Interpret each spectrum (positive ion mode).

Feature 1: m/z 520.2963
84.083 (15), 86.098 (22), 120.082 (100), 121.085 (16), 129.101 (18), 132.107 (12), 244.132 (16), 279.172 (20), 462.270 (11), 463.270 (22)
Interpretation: No formula scored well. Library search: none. It comes off at 4.5 min.

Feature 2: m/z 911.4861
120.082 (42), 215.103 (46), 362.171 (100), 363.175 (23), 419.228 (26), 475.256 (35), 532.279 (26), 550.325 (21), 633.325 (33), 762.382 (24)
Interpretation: Ion C45H67N8O12+, likely [M+H]+ of C45H66N8O12; structure open. (p = 0.73). It comes off at 4.5 min.

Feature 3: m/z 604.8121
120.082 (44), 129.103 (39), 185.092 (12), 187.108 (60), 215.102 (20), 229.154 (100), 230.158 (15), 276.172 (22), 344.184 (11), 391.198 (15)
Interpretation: No formula scored well. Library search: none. It comes off at 4.6 min.

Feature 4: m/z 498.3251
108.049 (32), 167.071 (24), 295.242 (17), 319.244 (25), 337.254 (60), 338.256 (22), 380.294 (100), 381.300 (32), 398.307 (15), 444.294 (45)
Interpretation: Neutral losses: 3 H2O to 444.294. Likely CC(CCC(=O)NCCS(C)=O)C1CCC2C3C(O)CC4CC(O)CCC4(C)C3CC(O)C12C (C27H47NO5S, [M+H]+). (p = 0.72). It comes off at 4.6 min.
Possible structures for C27H47NO5S [M+H]+ (probability): CC(CCC(=O)NCCS(C)=O)C1CCC2C3C(O)CC4CC(O)CCC4(C)C3CC(O)C12C, p=0.72; none of these, p=0.28

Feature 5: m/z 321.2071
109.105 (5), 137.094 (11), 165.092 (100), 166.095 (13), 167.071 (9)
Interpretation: Tentatively 5'-Carboxy-alpha-chromanol, Cc1c(C)c2c(c(C)c1O)CCC(C)(CCCC(C)C(=O)O)O2 (C19H28O4, [M+H]+). (p = 0.62). It comes off at 4.7 min.
Possible structures for C19H28O4 [M+H]+ (probability): 5'-Carboxy-alpha-chromanol, Cc1c(C)c2c(c(C)c1O)CCC(C)(CCCC(C)C(=O)O)O2, p=0.62; Cc1c(C)c2c(c(C)c1O)CCC(C)(CCC(=O)OC(C)C)O2, p=0.05; none of these, p=0.33

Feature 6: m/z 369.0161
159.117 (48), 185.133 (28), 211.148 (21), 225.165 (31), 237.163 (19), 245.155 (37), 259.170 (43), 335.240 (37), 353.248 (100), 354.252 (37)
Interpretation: No formula scored well. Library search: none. It comes off at 5.2 min.

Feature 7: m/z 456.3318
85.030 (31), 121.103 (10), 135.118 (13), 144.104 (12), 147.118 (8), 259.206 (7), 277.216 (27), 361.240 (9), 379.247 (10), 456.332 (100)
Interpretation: Best ion formula, uncertain: C25H46NO6+. It comes off at 5.5 min.

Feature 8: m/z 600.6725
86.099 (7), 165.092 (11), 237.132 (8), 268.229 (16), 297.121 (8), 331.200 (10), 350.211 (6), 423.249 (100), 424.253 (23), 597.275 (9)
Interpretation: No formula scored well. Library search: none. It comes off at 5.9 min.

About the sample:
Source: Mus musculus
MS platform: impact
Study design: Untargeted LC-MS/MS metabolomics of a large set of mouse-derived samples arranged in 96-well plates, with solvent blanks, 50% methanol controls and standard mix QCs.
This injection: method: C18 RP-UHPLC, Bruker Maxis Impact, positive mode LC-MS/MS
